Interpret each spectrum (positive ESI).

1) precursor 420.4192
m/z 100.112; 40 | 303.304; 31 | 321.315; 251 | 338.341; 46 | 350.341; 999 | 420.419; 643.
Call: Likely formula C28H53NO ([M+H]+, ion C28H54NO+). (p = 0.73). Retention time: 36.1 min.

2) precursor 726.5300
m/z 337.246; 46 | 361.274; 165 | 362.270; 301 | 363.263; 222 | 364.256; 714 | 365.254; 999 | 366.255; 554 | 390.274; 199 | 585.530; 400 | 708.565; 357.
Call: Ion formula probably C41H75NO7P+. What was isolated is the M+2 isotope of that ion. Retention time: 43.4 min.

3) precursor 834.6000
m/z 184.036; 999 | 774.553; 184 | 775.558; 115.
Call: Ion formula probably C48H85NO8P+. (p = 0.69). Retention time: 43.9 min.

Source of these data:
Sample origin: Homo sapiens
MS platform: LTQ Orbitrap Velos
Preparation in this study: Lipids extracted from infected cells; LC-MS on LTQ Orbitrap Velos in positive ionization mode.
This injection: time: 12 h post-infection; strain: 2B4; method: lipidomics, positive ionization, LTQ Orbitrap Velos; treatment: icSARS-CoV infection; dose: MOI 5; material: cells
Dataset: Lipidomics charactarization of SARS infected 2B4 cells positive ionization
